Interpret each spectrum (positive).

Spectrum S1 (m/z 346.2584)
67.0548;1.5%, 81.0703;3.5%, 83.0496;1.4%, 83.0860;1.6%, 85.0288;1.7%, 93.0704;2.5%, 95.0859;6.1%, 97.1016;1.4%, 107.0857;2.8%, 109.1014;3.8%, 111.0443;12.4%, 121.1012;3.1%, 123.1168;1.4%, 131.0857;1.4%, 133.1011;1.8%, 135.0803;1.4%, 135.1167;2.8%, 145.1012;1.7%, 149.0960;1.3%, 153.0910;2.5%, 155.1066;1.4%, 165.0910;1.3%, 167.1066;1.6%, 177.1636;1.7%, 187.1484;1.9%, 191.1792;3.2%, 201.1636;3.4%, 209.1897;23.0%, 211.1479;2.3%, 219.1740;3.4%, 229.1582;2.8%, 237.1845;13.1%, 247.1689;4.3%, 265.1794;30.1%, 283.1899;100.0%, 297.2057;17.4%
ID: Likely formula C18H32O5 ([M+NH4]+, ion C18H36NO5+). Eluted at 591 s.

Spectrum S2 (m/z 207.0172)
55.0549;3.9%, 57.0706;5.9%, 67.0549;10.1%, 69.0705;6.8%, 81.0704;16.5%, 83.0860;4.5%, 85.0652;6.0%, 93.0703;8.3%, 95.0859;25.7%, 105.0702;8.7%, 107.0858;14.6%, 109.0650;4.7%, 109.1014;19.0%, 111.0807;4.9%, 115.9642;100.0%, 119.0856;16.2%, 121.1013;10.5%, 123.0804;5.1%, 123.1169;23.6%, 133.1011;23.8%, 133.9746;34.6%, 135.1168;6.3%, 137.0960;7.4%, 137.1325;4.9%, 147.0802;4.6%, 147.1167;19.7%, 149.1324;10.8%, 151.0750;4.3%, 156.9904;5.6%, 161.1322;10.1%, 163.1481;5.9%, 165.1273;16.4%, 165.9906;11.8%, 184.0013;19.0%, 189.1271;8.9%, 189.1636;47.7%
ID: Reads as inorganic or metal-containing ion. This scan alone may not settle the call. Eluted at 596 s.

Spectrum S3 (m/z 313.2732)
55.0550;10.4% "C4H7+", 57.0342;5.6% "C3H5O+", 57.0706;25.8% "C4H9+", 67.0549;12.2% "C5H7+", 69.0705;19.7% "C5H9+", 71.0861;19.0% "C5H11+", 81.0704;24.9% "C6H9+", 83.0860;25.7% "C6H11+", 85.1016;11.1% "C6H13+", 91.0546;21.6% "C7H7+", 93.0703;8.3% "C7H9+", 95.0859;26.2% "C7H11+", 97.1015;17.6% "C7H13+", 107.0858;9.6% "C8H11+", 109.1014;16.8% "C8H13+", 111.1170;8.0% "C8H15+", 119.0856;6.2% "C9H11+", 121.1013;9.0% "C9H13+", 123.1169;9.9% "C9H15+", 133.1011;17.0% "C10H13+", 135.1167;6.9% "C10H15+", 137.1324;5.5% "C10H17+", 147.1167;9.6% "C11H15+", 149.0232;8.7%, 151.1116;6.6% "C10H15O+", 161.1322;6.5% "C12H17+", 165.1272;7.6% "C11H17O+", 179.1429;6.0%, 217.1948;8.5% "C16H25+ (loss of C3H12O3)", 235.2053;18.3% "C16H27O+ (loss of C3H10O2)", 245.1896;8.3%, 245.2259;6.4%, 263.2002;100.0%, 263.2364;5.7%, 281.2109;10.6%, 313.2732;50.7% "C19H37O3+ (precursor)"
ID: Composition C19H37O3+; not identified further. This scan alone may not settle the call. Eluted at 597 s.

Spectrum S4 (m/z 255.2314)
55.0550;23.9% "C4H7+", 57.0706;45.6% "C4H9+", 67.0549;21.0% "C5H7+", 69.0705;77.2% "C5H9+", 71.0862;27.2% "C5H11+", 79.0548;8.8% "C6H7+", 81.0704;45.8% "C6H9+", 83.0497;7.3% "C5H7O+", 83.0861;69.8% "C6H11+", 85.1017;15.5% "C6H13+", 93.0703;24.9% "C7H9+", 95.0859;49.9% "C7H11+", 97.0652;24.6% "C6H9O+", 97.1016;48.6% "C7H13+", 99.0808;8.3% "C6H11O+", 107.0858;31.9% "C8H11+", 109.1014;42.0% "C8H13+", 111.0807;20.1% "C7H11O+", 111.1171;28.2% "C8H15+", 121.1013;50.4% "C9H13+", 123.1169;29.7% "C9H15+", 125.0962;18.9% "C8H13O+", 125.1325;10.1% "C9H17+", 135.1168;60.3% "C10H15+", 137.1324;7.3% "C10H17+", 139.1116;15.5% "C9H15O+", 149.1324;49.5%, 153.1273;12.8% "C10H17O+", 163.1480;21.8%, 167.1429;11.2% "C11H19O+ (loss of C5H12O)", 177.1636;9.9% "C13H21+ (loss of C3H10O2)", 205.1949;100.0% "C15H25+ (loss of CH6O2)", 223.1692;8.1%, 223.2054;70.0% "C15H27O+ (loss of CH4O)", 237.1635;10.2%, 255.2314;25.6% "C16H31O2+ (precursor)"
ID: Likely formula C16H30O2 ([M+H]+, ion C16H31O2+). Eluted at 599 s.
Ranked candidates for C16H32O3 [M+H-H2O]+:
methyl 10-hydroxypentadecanoate, CCCCCC(O)CCCCCCCCC(=O)OC, p=6%
methyl 8-hydroxypentadecanoate, CCCCCCCC(O)CCCCCCC(=O)OC, p=5%
methyl 7-hydroxypentadecanoate, CCCCCCCCC(O)CCCCCC(=O)OC, p=5%
methyl 9-hydroxypentadecanoate, CCCCCCC(O)CCCCCCCC(=O)OC, p=5%
other, p=79%

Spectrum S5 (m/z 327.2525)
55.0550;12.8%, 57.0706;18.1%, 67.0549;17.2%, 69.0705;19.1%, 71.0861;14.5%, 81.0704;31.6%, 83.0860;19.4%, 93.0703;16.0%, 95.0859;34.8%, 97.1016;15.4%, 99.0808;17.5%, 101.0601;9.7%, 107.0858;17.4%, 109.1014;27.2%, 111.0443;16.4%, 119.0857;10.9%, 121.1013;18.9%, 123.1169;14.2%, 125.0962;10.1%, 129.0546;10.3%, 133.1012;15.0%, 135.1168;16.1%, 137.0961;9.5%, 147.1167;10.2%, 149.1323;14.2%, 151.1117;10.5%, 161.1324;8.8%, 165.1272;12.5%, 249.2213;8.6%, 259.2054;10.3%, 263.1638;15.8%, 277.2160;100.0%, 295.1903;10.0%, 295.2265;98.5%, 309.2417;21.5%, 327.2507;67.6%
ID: Mass differences fit CH4O to 295.2265. Low-mass fragments fit 151.1117 C10H15O+, 137.0961 C9H13O+, 135.1168 C10H15+, 129.0546 C6H9O3+, 125.0962 C8H13O+, 123.1169 C9H15+, 121.1013 C9H13+, 119.0857 C9H11+, 111.0443 C6H7O2+, 109.1014 C8H13+, 107.0858 C8H11+, 101.0601 C5H9O2+, 99.0808 C6H11O+, 97.1016 C7H13+, 95.0859 C7H11+, 93.0703 C7H9+, 83.0860 C6H11+, 81.0704 C6H9+, 71.0861 C5H11+. Eluted at 601 s.

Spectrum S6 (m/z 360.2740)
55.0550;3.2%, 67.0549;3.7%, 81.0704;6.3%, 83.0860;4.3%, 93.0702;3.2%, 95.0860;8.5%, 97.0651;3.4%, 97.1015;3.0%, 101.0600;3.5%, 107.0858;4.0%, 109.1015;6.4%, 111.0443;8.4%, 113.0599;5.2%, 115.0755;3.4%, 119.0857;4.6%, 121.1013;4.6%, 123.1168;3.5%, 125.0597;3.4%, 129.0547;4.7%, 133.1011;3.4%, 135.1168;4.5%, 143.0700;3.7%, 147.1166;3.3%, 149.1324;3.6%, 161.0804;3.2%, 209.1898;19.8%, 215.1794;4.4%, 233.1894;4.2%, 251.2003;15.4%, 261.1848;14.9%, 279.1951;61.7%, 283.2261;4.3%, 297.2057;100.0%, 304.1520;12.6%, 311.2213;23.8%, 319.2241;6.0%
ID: Likely formula C19H34O5 ([M+NH4]+, ion C19H38NO5+). Eluted at 602 s.

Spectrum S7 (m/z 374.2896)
67.0548;11.2% "C5H7+", 69.0705;6.6% "C5H9+", 81.0704;24.7% "C6H9+", 83.0860;8.1% "C6H11+", 93.0703;6.6% "C7H9+", 95.0859;31.6% "C7H11+", 97.1016;9.0% "C7H13+", 107.0858;8.4% "C8H11+", 109.1014;27.6% "C8H13+", 121.1013;14.6% "C9H13+", 123.1169;17.5% "C9H15+", 133.1012;10.3% "C10H13+", 135.1167;12.6% "C10H15+", 137.1323;8.2% "C10H17+", 139.1116;7.9% "C9H15O+", 147.1167;11.3% "C11H15+", 149.1324;8.5% "C11H17+", 151.1115;9.5% "C10H15O+", 153.0910;8.4% "C9H13O2+", 165.1272;8.0% "C11H17O+", 167.1064;6.2% "C10H15O2+", 203.1275;6.1% "C10H19O4+", 217.1431;6.8% "C11H21O4+", 229.1947;22.2% "C17H25+", 247.2053;28.2% "C17H27O+", 249.2209;7.3% "C17H29O+", 257.1898;8.0% "C18H25O+", 265.2160;15.4% "C17H29O2+", 275.2002;52.9% "C18H27O2+ (loss of C2H13NO3)", 279.2315;74.7% "C18H31O2+ (loss of C2H9NO3)", 293.2107;100.0%, 307.2260;10.0%, 311.2213;9.0%, 325.2369;73.2%, 343.2474;19.6%, 357.2631;9.3%
ID: Likely formula C20H36O5 ([M+NH4]+, ion C20H40NO5+). Eluted at 602 s.

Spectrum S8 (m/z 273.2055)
55.0550;4.6% "C4H7+", 57.0706;3.0%, 67.0549;7.0% "C5H7+", 69.0705;6.9% "C5H9+", 71.0498;2.8%, 71.0860;2.1%, 79.0548;2.7%, 81.0704;22.9% "C6H9+", 83.0496;2.2%, 83.0860;16.4% "C6H11+", 85.0652;3.7%, 93.0703;9.2% "C7H9+", 95.0859;19.7% "C7H11+", 97.0651;7.4% "C6H9O+", 97.1015;15.4% "C7H13+", 99.0808;2.0%, 107.0858;19.4% "C8H11+", 109.1014;6.4% "C8H13+", 111.0806;7.2% "C7H11O+", 111.1171;1.9%, 121.1012;13.2% "C9H13+", 123.1170;4.0%, 125.0961;6.1% "C8H13O+", 131.0854;5.8% "C10H11+", 135.1167;4.4% "C10H15+", 139.1116;2.4%, 147.1167;2.5%, 149.1323;5.4% "C11H17+", 163.1479;65.3% "C12H19+", 173.1323;28.1% "C13H17+", 181.1584;41.2% "C12H21O+ (loss of C3H8O3)", 191.1428;9.8% "C13H19O+ (loss of C2H10O3)", 209.1534;7.0% "C13H21O2+ (loss of C2H8O2)", 213.1846;9.3% "C13H25O2+ (loss of C2H4O2)", 227.1640;3.9%, 259.1900;100.0% "C14H27O4+ (loss of CH2)"
ID: Likely formula C15H28O4 ([M+H]+, ion C15H29O4+). Eluted at 603 s.
Ranked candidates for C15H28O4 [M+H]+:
Dimethyl brassylate, COC(=O)CCCCCCCCCCCC(=O)OC, p=15%
other, p=85%

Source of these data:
Source given for the study: environmental samples
MS platform: QExactive+
Material: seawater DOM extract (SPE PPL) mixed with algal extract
Treatment: DOM plus high algal extract (45 ug)
Study: DOM LCMS Interlab Ring Trial - Lab 9
